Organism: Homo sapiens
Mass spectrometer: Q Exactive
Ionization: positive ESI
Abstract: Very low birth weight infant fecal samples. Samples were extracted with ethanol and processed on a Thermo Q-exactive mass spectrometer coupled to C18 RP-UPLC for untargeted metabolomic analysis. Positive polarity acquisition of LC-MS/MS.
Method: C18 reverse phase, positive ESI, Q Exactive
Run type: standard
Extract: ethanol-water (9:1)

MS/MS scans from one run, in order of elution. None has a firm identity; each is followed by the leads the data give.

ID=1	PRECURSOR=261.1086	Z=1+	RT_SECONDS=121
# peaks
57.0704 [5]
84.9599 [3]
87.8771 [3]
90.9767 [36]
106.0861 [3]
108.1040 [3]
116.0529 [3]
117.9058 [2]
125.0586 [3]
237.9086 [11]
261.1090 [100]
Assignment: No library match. No confident formula. By mass alone: 106.0861 C4H12NO2+, 57.0704 C4H9+.

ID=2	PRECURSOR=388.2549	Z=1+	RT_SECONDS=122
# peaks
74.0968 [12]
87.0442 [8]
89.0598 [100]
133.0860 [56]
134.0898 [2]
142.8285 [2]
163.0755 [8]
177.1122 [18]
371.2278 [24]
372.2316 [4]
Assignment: [M+NH4]+ of C16H34O9, probably Octaethylene glycol, OCCOCCOCCOCCOCCOCCOCCOCCO. Confidence 0.89.
Structure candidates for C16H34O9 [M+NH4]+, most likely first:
  Octaethylene glycol, OCCOCCOCCOCCOCCOCCOCCOCCO 89%
  other 11%
Fragment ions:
  371.2278 = C16H35O9+ (loss of NH3)
  177.1122 = C8H17O4+ (*CCOCCOCCOCCO)
  163.0755 = C10H11O2+
  133.0860 = C6H13O3+ (*CCOCCOCCO)
  89.0598 = C4H9O2+ (*CCOCCO)
  87.0442 = C4H7O2+

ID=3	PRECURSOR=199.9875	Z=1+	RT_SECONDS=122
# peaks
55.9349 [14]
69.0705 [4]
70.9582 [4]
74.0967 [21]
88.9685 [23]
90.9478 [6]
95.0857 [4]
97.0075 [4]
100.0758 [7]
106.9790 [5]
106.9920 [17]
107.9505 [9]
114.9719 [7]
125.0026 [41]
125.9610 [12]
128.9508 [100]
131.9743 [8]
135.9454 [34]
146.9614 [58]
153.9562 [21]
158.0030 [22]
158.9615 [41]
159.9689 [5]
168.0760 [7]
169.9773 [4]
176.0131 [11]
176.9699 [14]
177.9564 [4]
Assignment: Likely iron adduct ion: FeC5H8N2O3+. Confidence 0.95.

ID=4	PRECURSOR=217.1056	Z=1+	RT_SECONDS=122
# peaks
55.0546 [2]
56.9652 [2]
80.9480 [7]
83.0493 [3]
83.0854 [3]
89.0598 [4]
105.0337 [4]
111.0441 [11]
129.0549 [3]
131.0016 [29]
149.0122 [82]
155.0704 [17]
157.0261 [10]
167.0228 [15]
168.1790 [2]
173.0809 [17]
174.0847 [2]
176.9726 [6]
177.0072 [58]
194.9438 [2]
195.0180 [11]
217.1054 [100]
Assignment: Best ion formula, uncertain: C9H14N4NaO+. This scan alone may not settle the call. Much of the strong signal is not assigned to this ion.

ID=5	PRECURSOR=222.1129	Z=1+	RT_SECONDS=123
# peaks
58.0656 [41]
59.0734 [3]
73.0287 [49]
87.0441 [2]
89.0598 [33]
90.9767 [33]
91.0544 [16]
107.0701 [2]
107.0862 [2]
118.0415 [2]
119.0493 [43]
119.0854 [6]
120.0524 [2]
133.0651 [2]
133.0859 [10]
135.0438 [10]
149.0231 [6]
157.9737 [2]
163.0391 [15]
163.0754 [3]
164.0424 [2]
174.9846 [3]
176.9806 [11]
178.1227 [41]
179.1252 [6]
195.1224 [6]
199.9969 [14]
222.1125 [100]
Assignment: Best ion formula, uncertain: C12H16NO3+. Confidence 0.61.
Fragment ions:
  222.1125 = precursor
  178.1227 = C11H16NO+ (loss of CO2)
  163.0754 = C10H11O2+ (loss of C2H5NO)
  163.0391 = C9H7O3+ (loss of C3H9N)
  149.0231 = C8H5O3+ (loss of C4H11N)
  135.0438 = C8H7O2+ (loss of C4H9NO)
  119.0854 = C9H11+ (loss of C3H5NO3)
  119.0493 = C8H7O+ (loss of C4H9NO2)
  107.0701 = C4H11O3+ (loss of C8H5N)
  91.0544 = C7H7+ (loss of C5H9NO3)
  73.0287 = C3H5O2+ (loss of C9H11NO)
  58.0656 = C3H8N+ (loss of C9H8O3)

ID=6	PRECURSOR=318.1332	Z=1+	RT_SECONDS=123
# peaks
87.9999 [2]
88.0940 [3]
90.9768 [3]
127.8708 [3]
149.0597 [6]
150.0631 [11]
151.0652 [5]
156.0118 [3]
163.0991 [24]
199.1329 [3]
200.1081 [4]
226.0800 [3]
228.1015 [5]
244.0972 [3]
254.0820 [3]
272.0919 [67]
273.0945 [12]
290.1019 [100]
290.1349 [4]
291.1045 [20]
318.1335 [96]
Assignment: Ion C17H20NO5+, likely [M+H]+ of C17H19NO5; structure open. Confidence 0.87.
Fragment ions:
  318.1335 = precursor
  290.1019 = C15H16NO5+ (loss of C2H4)
  272.0919 = C15H14NO4+ (loss of C2H6O)
  228.1015 = C14H14NO2+ (loss of C3H6O3)
  200.1081 = C13H14NO+ (loss of C4H6O4)
  163.0991 = C10H13NO+•
  149.0597 = C9H9O2+ (loss of C8H11NO3)

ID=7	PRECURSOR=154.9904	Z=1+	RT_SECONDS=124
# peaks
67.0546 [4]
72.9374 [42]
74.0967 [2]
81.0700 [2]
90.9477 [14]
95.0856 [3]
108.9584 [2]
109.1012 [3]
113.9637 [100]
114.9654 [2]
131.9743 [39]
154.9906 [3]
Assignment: Reads as inorganic or metal-containing ion. Confidence 0.80.

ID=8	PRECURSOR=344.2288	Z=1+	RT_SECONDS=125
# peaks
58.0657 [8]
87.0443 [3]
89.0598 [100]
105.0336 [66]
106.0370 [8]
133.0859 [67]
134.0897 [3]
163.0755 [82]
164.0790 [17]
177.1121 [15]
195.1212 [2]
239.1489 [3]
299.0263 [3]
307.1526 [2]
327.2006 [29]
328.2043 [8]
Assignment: [M+NH4]+ of C14H30O8, probably heptaethylene glycol, OCCOCCOCCOCCOCCOCCOCCO. Confidence 0.89.
Structure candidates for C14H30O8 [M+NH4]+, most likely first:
  heptaethylene glycol, OCCOCCOCCOCCOCCOCCOCCO 89%
  other 11%
Fragment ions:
  327.2006 = C14H31O8+ (loss of NH3)
  177.1121 = C8H17O4+ (*CCOCCOCCOCCO)
  163.0755 = C10H11O2+ (loss of C4H23NO6)
  133.0859 = C6H13O3+ (*CCOCCOCCO)
  105.0336 = C7H5O+
  89.0598 = C4H9O2+ (*CCOCCO)

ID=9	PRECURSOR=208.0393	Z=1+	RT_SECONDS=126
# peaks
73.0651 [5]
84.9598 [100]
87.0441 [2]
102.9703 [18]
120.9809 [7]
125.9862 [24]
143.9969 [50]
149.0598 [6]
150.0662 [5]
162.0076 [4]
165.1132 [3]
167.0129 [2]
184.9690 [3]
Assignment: Likely calcium adduct ion: CaC7H10N3O2+. Confidence 0.80.

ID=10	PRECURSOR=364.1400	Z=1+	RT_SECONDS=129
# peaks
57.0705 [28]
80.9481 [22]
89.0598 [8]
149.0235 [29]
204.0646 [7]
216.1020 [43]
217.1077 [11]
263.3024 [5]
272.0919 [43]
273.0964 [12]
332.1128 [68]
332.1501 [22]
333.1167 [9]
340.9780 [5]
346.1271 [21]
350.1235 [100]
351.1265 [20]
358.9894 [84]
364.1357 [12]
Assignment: Best ion formula, uncertain: C18H22NO7+. This ion alone may not settle the call. Confidence 0.68.
Fragment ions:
  364.1357 = precursor
  350.1235 = C17H20NO7+ (loss of CH2)
  346.1271 = C18H20NO6+ (loss of H2O)
  332.1128 = C17H18NO6+ (loss of CH4O)
  272.0919 = C15H14NO4+ (loss of C3H8O3)
  216.1020 = C13H14NO2+ (loss of C5H8O5)
  204.0646 = C11H10NO3+ (loss of C7H12O4)
  149.0235 = C8H5O3+
  89.0598 = C4H9O2+
  57.0705 = C4H9+

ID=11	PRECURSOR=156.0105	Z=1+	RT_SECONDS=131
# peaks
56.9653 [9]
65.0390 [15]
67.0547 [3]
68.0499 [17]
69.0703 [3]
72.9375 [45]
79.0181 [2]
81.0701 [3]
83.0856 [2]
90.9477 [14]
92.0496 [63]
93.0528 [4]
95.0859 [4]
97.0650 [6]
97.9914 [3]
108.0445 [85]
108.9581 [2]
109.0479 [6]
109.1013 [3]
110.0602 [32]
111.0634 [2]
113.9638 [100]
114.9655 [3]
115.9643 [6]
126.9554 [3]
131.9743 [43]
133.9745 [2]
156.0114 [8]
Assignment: Ion C6H6NO2S+, likely [M+H]+ of C6H5NO2S; structure open. Confidence 0.85.
Fragment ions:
  156.0114 = precursor
  113.9638 = C3NO2S+ (loss of C3H6)
  108.0445 = C6H6NO+ (loss of OS)
  92.0496 = C6H6N+ (loss of O2S)
  68.0499 = C4H6N+ (loss of C2O2S)
  65.0390 = C5H5+ (loss of CHNO2S)

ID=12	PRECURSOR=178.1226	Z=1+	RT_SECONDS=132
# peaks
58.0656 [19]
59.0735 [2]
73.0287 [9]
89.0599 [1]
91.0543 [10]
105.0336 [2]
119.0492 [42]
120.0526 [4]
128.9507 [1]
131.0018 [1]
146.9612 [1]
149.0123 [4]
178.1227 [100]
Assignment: Ion C11H16NO+, likely [M]+ of C11H16NO; structure open. Confidence 0.83.
Structure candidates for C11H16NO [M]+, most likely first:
  trimethyl(phenacyl)azanium, C[N+](C)(C)CC(=O)c1ccccc1 52%
  other 48%
Fragment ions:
  178.1227 = precursor
  119.0492 = C8H7O+ (loss of C3H9N)
  105.0336 = C7H5O+ (loss of C4H11N)
  91.0543 = C7H7+ (loss of C4H9NO)
  58.0656 = C3H8N+ (loss of C8H8O)

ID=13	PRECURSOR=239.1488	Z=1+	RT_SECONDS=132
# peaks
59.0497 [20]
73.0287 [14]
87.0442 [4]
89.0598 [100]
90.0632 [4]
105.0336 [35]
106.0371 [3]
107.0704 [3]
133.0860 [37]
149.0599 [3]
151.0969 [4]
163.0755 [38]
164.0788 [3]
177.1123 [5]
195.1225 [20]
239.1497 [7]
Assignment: [M+H]+ of C10H22O6; probably pentaethylene glycol, OCCOCCOCCOCCOCCO or a near isomer. Confidence 0.74.
Structure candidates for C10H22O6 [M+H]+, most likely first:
  pentaethylene glycol, OCCOCCOCCOCCOCCO 46%
  other 54%
Fragment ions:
  239.1497 = precursor
  195.1225 = C8H19O5+ (loss of C2H4O)
  177.1123 = C8H17O4+ (loss of C2H6O2)
  151.0969 = C6H15O4+ (loss of C4H8O2)
  133.0860 = C6H13O3+ (loss of C4H10O3)
  105.0336 = C7H5O+ (loss of C3H18O5)
  89.0598 = C4H9O2+ (loss of C6H14O4)
  73.0287 = C3H5O2+ (loss of C7H18O4)
  59.0497 = C3H7O+ (loss of C7H16O5)

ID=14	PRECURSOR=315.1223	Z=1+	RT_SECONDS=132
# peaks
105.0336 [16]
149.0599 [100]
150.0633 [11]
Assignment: [M+H]+ of C18H18O5, probably Diethylene glycol dibenzoate, O=C(OCCOCCOC(=O)c1ccccc1)c1ccccc1. Confidence 0.84.
Structure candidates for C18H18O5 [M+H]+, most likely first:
  Diethylene glycol dibenzoate, O=C(OCCOCCOC(=O)c1ccccc1)c1ccccc1 84%
  other 16%
Fragment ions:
  149.0599 = C9H9O2+ (*CCOC(=O)c1ccccc1)
  105.0336 = C7H5O+ benzoyl

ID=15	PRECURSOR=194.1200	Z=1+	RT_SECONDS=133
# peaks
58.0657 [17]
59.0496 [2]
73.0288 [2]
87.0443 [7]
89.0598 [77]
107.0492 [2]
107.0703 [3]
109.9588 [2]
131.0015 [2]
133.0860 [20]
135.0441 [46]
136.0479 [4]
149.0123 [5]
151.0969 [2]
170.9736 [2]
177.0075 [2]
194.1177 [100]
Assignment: Ion C11H16NO2+, likely [M+H]+ of C11H15NO2; structure open. Confidence 0.87.
Fragment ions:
  194.1177 = precursor
  135.0441 = C8H7O2+ (loss of C3H9N)
  87.0443 = C4H7O2+ (loss of C7H9N)
  58.0657 = C3H8N+ (loss of C8H8O2)
